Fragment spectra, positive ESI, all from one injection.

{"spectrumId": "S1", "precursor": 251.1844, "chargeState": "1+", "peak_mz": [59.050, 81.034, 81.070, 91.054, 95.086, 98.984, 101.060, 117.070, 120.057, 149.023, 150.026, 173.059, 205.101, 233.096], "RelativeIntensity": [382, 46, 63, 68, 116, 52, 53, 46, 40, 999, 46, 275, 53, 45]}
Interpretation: Best ion formula, uncertain: C12H27O5+. This spectrum alone may not be enough to confirm it. Much of the strong signal is not assigned to this ion. Retention time: 557 s.

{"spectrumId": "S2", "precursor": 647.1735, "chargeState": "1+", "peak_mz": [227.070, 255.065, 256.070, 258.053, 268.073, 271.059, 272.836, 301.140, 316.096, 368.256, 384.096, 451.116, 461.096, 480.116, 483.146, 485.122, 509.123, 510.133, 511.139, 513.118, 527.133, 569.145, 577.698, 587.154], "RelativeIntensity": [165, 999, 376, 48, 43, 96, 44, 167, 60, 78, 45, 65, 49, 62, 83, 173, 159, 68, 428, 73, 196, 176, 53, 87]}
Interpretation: Best ion formula, uncertain: C34H31O13+. Retention time: 557 s.
Annotated peaks: m/z 227.070 C14H11O3+; m/z 255.065 C15H11O4+; m/z 271.059 C15H11O5+; m/z 451.116 C28H19O6+; m/z 483.146 C29H23O7+; m/z 485.122 C28H21O8+; m/z 509.123 C30H21O8+; m/z 511.139 C30H23O8+; m/z 513.118 C29H21O9+; m/z 527.133 C30H23O9+; m/z 569.145 C32H25O10+ loss of C2H6O3; m/z 587.154 C32H27O11+ loss of C2H4O2

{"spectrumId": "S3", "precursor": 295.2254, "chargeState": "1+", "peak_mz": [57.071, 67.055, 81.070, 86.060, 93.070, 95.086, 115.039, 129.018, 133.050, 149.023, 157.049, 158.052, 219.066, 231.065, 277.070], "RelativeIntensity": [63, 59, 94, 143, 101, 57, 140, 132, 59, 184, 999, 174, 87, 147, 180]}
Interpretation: Composition C18H31O3+; not identified further. This scan alone may not settle the call. Much of the strong signal is not assigned to this ion. Retention time: 558 s.

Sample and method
Organisms in the study include: Bacteria, Fungi
MS platform: Q Exactive Plus
Material: building material coupon swab
Setting: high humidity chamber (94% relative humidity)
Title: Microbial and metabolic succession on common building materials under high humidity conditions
